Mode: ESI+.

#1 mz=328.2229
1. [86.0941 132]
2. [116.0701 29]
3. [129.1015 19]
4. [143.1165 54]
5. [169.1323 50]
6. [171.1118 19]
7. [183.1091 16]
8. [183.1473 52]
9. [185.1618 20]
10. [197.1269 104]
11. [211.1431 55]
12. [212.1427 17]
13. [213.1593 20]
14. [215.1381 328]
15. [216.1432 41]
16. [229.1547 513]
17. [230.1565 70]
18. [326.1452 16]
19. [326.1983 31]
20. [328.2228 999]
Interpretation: Ion formula C16H30N3O4+; adduct and structure open. Retention time: 2.4 min.

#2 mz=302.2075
1. [84.0398 78]
2. [84.0778 84]
3. [86.0938 999]
4. [116.0678 118]
5. [118.0831 75]
6. [120.0796 161] "C8H10N+"
7. [128.0500 45]
8. [129.1007 128] "C6H13N2O+"
9. [130.0896 55]
10. [132.1034 60]
11. [141.1003 49]
12. [143.1174 191] "C7H15N2O+"
13. [147.1106 77]
14. [157.1337 859] "C8H17N2O+"
15. [158.1348 163]
16. [171.1124 195] "C8H15N2O2+"
17. [173.1258 101]
18. [175.1167 140]
19. [184.1184 50]
20. [185.1280 977] "C9H17N2O2+"
21. [186.1335 120]
22. [187.1473 101]
23. [189.1227 110] "C8H17N2O3+"
24. [201.1189 99]
25. [203.1374 81] "C9H19N2O3+"
26. [231.1728 277] "C14H21N3+•"
27. [300.6810 63]
28. [302.2076 436] "C14H28N3O4+ precursor"
Interpretation: Ion C14H28N3O4+, likely [M+H]+ of C14H27N3O4; structure open. This scan alone may not settle the call. Confidence 0.93. Retention time: 2.4 min.
Chance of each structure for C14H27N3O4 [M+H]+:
  16% Ala-Leu-Val, CC(C)CC(NC(=O)C(C)N)C(=O)NC(C(=O)O)C(C)C
  8% Ala-Ile-Val, CCC(C)C(NC(=O)C(C)N)C(=O)NC(C(=O)O)C(C)C
  3% Ala-Val-Leu, CC(C)CC(NC(=O)C(NC(=O)C(C)N)C(C)C)C(=O)O
  73% other

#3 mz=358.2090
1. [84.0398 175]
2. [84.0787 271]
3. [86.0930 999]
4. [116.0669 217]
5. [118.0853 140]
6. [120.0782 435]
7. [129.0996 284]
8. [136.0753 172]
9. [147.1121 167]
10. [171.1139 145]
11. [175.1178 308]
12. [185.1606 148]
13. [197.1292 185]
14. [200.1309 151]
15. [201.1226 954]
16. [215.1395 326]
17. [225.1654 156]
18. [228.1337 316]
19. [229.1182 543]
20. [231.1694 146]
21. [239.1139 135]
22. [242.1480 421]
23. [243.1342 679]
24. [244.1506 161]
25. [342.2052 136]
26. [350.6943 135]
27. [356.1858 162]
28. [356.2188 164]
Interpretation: Low-mass fragments fit 147.1121 C6H15N2O2+, 136.0753 C8H10NO+, 118.0853 C5H12NO2+. Often a marker: 136.0753 (tyrosine immonium); isomers are possible. No formula scored well. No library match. Retention time: 2.4 min.

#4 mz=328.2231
1. [84.0791 27]
2. [86.0939 238]
3. [116.0686 47]
4. [120.0776 33]
5. [129.1001 44]
6. [132.1004 59] "C6H14NO2+"
7. [136.0743 46] "C8H10NO+"
8. [143.1158 120]
9. [169.1322 54] "C9H17N2O+"
10. [171.1117 123] "C8H15N2O2+"
11. [172.1157 26]
12. [175.1191 28]
13. [183.1483 38] "C10H19N2O+"
14. [185.1614 31]
15. [197.1276 97] "C10H17N2O2+"
16. [211.1439 45] "C11H19N2O2+"
17. [213.1276 25]
18. [213.1587 58] "C11H21N2O2+"
19. [215.1386 244] "C10H19N2O3+"
20. [229.1539 563] "C11H21N2O3+"
21. [230.1555 54]
22. [244.1598 47]
23. [255.1475 38]
24. [272.1713 62]
25. [310.1268 31]
26. [326.1644 30]
27. [326.2041 32]
28. [328.2233 999] "C16H30N3O4+ precursor"
Interpretation: [M+H]+ of C16H29N3O4; a weak lead is Ile-Pro-Val, CCC(C)C(N)C(=O)N1CCCC1C(=O)NC(C(=O)O)C(C)C or something close to it. Confidence 0.51. Retention time: 2.4 min.
Chance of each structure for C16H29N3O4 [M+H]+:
  24% CCC(C)C(NC(=O)C1CCCN1C(=O)C(N)C(C)C)C(=O)O
  17% Diprotin B, CC(C)CC(NC(=O)C1CCCN1C(=O)C(N)C(C)C)C(=O)O
  7% Ile-Pro-Val, CCC(C)C(N)C(=O)N1CCCC1C(=O)NC(C(=O)O)C(C)C
  52% other

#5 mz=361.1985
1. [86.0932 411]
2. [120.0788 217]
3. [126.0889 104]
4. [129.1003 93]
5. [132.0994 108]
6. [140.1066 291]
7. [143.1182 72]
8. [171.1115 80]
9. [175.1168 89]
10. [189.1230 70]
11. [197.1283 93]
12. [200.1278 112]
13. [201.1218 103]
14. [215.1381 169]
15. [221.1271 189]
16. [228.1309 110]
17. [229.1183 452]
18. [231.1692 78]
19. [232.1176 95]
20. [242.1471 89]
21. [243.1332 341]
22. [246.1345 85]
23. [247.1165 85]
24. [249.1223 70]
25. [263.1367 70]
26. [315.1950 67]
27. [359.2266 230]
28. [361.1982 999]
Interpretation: Low-mass fragments fit 140.1066 C8H14NO+. No formula scored well. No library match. Retention time: 2.4 min.

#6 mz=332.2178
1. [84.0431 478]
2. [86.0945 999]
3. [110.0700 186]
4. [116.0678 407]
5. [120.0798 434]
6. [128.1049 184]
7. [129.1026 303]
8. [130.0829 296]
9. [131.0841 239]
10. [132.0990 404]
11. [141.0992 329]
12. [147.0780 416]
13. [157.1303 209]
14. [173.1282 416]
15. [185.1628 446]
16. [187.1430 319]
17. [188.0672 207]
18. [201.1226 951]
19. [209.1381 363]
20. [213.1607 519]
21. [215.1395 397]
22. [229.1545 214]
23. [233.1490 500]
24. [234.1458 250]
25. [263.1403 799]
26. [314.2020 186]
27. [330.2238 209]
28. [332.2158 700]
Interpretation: Tentative composition C15H30N3O5+. Retention time: 2.4 min.

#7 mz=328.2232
1. [86.0936 80]
2. [136.0748 46] "C8H10NO+"
3. [169.1331 23]
4. [183.1491 62] "C10H19N2O+"
5. [197.1271 25] "C10H17N2O2+"
6. [211.1440 130] "C11H19N2O2+"
7. [213.1600 67]
8. [215.1385 609] "C10H19N2O3+"
9. [216.1435 74]
10. [229.1545 48]
11. [328.2233 999] "C16H30N3O4+ precursor"
Interpretation: [M+H]+ of C16H29N3O4; a weak lead is Ile-Pro-Val, CCC(C)C(N)C(=O)N1CCCC1C(=O)NC(C(=O)O)C(C)C or something close to it. Confidence 0.51. Retention time: 2.5 min.
Chance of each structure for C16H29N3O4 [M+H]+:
  14% Ile-Pro-Val, CCC(C)C(N)C(=O)N1CCCC1C(=O)NC(C(=O)O)C(C)C
  6% Leu-Pro-Val, CC(C)CC(N)C(=O)N1CCCC1C(=O)NC(C(=O)O)C(C)C
  3% Leu-Val-Pro, CC(C)CC(N)C(=O)NC(C(=O)N1CCCC1C(=O)O)C(C)C
  77% other

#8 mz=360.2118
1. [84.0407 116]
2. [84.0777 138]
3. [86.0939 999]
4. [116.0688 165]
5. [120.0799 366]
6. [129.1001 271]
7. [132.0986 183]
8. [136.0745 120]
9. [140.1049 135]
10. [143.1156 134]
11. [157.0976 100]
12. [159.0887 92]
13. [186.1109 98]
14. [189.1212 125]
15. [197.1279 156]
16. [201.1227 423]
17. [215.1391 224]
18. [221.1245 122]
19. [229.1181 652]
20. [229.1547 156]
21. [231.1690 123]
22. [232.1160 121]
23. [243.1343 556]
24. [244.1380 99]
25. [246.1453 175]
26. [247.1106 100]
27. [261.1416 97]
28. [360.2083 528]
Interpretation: Precursor loses C5H7NO3 to 231.1690. Low-mass fragments fit 120.0799 C8H10N+. Often a marker: 120.0799 (phenylalanine immonium); isomers are possible. No formula scored well. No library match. Retention time: 2.5 min.

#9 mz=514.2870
1. [86.0937 37]
2. [120.0788 87]
3. [127.0833 53]
4. [129.1015 60] "C6H13N2O+"
5. [136.0746 60] "C8H10NO+"
6. [155.0819 121]
7. [157.0941 32]
8. [159.0770 27]
9. [169.1306 30]
10. [173.1265 28]
11. [175.1160 33]
12. [187.0730 28] "C10H9N3O+•"
13. [187.1073 29] "C8H15N2O3+"
14. [197.1304 37]
15. [199.1087 36] "C12H13N3+•"
16. [215.1376 46] "C10H19N2O3+"
17. [227.1006 27] "C10H15N2O4+"
18. [243.1330 52] "C11H19N2O4+"
19. [252.1516 29]
20. [284.1247 182] "C14H20O6+•"
21. [383.1917 28]
22. [415.2200 223] "C21H29N5O4+•"
23. [416.2220 36]
24. [511.2431 45]
25. [511.3054 107]
26. [512.2628 80]
27. [512.7708 48]
28. [514.2876 999] "C23H40N5O8+ precursor"
Interpretation: Ion C23H40N5O8+, likely [M+H]+ of C23H39N5O8; structure open. This scan alone may not settle the call. Confidence 0.90. Retention time: 2.5 min.

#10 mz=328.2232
1. [86.0943 132]
2. [116.0682 42]
3. [136.0744 32] "C8H10NO+"
4. [169.1336 28] "C9H17N2O+"
5. [183.1482 81] "C10H19N2O+"
6. [197.1298 43]
7. [211.1436 134] "C11H19N2O2+"
8. [213.1598 63]
9. [215.1382 613] "C10H19N2O3+"
10. [216.1402 69]
11. [229.1532 44] "C11H21N2O3+"
12. [274.1524 30]
13. [326.1935 24]
14. [326.7017 19]
15. [328.2224 999] "C16H30N3O4+ precursor"
Interpretation: Ion C16H30N3O4+, likely [M+H]+ of C16H29N3O4; structure open. This scan alone may not settle the call. Confidence 0.93. Retention time: 2.5 min.

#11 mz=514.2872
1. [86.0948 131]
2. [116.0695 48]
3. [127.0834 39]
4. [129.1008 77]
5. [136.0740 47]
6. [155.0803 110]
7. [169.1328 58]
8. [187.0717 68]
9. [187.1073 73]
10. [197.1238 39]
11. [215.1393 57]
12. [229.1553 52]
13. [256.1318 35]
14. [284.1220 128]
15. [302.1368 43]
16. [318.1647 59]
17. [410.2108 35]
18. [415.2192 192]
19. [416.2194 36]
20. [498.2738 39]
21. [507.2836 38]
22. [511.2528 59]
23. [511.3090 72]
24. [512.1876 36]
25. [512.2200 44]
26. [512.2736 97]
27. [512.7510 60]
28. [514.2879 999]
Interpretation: Low-mass fragments fit 169.1328 C9H17N2O+, 116.0695 C5H10NO2+. No formula scored well. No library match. Retention time: 2.5 min.

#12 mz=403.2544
1. [84.0789 80]
2. [86.0932 999]
3. [116.0681 81]
4. [120.0785 96]
5. [129.1006 323] "C6H13N2O+"
6. [136.0730 71]
7. [143.1165 453] "C7H15N2O+"
8. [155.1151 72]
9. [157.1328 103] "C8H17N2O+"
10. [171.1114 360] "C8H15N2O2+"
11. [173.1290 126]
12. [185.1341 77]
13. [201.1210 142]
14. [215.1376 99] "C10H19N2O3+"
15. [219.1327 181] "C9H19N2O4+"
16. [227.1756 74]
17. [233.1489 516] "C10H21N2O4+"
18. [234.1518 75]
19. [247.1285 72] "C10H19N2O5+"
20. [249.1244 130]
21. [284.1960 582] "C14H26N3O3+"
22. [285.1972 73]
23. [288.1320 69]
24. [385.2443 284]
25. [400.7489 90]
26. [401.2047 102]
27. [401.2477 97]
28. [403.2556 394] "C18H35N4O6+ precursor"
Interpretation: Ion C18H35N4O6+, likely [M+H]+ of C18H34N4O6; structure open. Confidence 0.96. Retention time: 2.5 min.

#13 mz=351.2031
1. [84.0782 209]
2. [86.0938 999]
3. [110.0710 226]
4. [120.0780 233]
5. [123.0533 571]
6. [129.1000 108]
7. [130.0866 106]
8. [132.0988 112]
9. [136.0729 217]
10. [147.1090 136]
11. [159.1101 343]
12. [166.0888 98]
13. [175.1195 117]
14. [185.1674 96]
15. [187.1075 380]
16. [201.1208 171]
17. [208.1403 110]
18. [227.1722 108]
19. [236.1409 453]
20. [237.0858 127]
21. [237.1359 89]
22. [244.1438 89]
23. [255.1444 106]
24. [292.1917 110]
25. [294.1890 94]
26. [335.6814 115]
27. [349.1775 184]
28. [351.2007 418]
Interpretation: Ion formula C17H27N4O4+; adduct and structure open. This scan alone may not settle the call. Retention time: 2.5 min.

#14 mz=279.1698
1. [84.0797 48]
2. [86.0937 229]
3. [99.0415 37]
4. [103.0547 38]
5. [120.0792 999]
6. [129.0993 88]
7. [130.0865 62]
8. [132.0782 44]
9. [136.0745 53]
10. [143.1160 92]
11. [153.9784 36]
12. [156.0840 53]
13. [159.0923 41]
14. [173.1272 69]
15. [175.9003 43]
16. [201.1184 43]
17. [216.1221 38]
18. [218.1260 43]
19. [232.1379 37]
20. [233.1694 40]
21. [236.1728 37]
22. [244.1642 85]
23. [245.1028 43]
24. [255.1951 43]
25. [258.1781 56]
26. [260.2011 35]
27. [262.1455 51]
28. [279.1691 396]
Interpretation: Ion formula C15H23N2O3+; adduct and structure open. This scan alone may not settle the call. Retention time: 2.5 min.

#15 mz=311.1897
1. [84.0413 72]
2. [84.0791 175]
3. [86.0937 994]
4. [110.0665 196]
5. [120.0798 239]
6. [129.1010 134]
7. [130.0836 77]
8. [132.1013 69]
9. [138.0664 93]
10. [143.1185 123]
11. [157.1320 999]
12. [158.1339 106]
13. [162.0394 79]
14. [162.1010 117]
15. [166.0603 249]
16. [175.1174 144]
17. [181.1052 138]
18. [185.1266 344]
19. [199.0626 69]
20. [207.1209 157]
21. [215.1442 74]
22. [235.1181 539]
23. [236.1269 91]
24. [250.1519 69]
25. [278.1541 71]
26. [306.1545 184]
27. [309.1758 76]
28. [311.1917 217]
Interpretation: Low-mass fragments fit 120.0798 C8H10N+. Often a marker: 120.0798 (phenylalanine immonium); isomers are possible. No formula scored well. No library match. Retention time: 2.6 min.

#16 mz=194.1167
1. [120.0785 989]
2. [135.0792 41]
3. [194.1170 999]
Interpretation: Ion formula C11H16NO2+; adduct and structure open. This scan alone may not settle the call. Retention time: 2.6 min.

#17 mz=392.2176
1. [86.0936 96]
2. [104.0518 33]
3. [116.0685 27]
4. [120.0784 62]
5. [121.0840 24]
6. [127.0848 25]
7. [129.0991 28]
8. [132.0997 48]
9. [136.0739 127]
10. [143.1166 27] "C7H15N2O+"
11. [166.0838 42]
12. [173.1259 28]
13. [175.0853 27] "C10H11N2O+"
14. [189.1193 38]
15. [197.1264 24]
16. [201.1226 109] "C9H17N2O3+"
17. [203.0841 43] "C16H11+"
18. [229.1166 195] "C10H17N2O4+"
19. [229.1545 410] "C11H21N2O3+"
20. [230.1604 29]
21. [233.1306 40] "C18H17+"
22. [261.0922 80]
23. [261.1262 116] "C19H17O+"
24. [277.1211 45] "C19H17O2+"
25. [363.1971 23]
26. [389.7196 32]
27. [390.2092 56]
28. [392.2178 999] "C20H30N3O5+ precursor"
Interpretation: [M+H]+ of C20H29N3O5; a weak lead is Tyr-Pro-Ile, CCC(C)C(NC(=O)C1CCCN1C(=O)C(N)Cc1ccc(O)cc1)C(=O)O or something close to it. Confidence 0.50. Retention time: 2.6 min.
Chance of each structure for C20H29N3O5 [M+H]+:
  8% Tyr-Pro-Ile, CCC(C)C(NC(=O)C1CCCN1C(=O)C(N)Cc1ccc(O)cc1)C(=O)O
  7% Tyr-Pro-Leu, CC(C)CC(NC(=O)C1CCCN1C(=O)C(N)Cc1ccc(O)cc1)C(=O)O
  85% other

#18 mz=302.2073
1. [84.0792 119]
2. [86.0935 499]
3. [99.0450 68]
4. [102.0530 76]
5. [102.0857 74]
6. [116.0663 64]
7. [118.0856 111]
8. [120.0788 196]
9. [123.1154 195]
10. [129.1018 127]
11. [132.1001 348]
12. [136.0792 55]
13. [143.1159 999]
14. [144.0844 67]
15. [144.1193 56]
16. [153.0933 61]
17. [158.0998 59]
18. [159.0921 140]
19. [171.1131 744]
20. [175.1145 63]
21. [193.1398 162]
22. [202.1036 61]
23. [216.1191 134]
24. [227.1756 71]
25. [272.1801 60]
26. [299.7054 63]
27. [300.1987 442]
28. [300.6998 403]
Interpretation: Ion formula C14H28N3O4+; adduct and structure open. This scan alone may not settle the call. Some main peaks are unassigned, so the spectrum may be mixed. Retention time: 2.6 min.

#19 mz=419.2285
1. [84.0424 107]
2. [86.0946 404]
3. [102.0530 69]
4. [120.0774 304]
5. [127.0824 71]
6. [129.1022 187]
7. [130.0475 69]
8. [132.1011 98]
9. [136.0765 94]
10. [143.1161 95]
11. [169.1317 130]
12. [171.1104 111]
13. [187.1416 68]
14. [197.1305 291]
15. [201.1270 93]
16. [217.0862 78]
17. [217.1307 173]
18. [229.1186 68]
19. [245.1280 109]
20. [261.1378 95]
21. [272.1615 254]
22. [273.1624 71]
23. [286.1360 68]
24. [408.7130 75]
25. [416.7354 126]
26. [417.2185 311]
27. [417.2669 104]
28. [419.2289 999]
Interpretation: Ion C21H31N4O5+, likely [M+H]+ of C21H30N4O5; structure open. Retention time: 2.6 min.

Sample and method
Sample origin: Mus musculus
MS platform: maXis
Study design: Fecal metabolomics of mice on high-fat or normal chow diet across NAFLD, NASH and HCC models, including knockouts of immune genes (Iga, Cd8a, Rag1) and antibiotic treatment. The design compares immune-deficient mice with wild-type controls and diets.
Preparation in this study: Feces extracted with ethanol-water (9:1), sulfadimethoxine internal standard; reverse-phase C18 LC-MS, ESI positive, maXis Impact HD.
Sample: genotype: Iga knockout; strain: C57Bl/6; method: reverse phase C18, ESI positive, maXis Impact HD; health: NASH, HCC, no IgA; extract: ethanol-water (9:1); treatment: high-fat diet; material: feces; antibiotics: none; time: 11 months
Study: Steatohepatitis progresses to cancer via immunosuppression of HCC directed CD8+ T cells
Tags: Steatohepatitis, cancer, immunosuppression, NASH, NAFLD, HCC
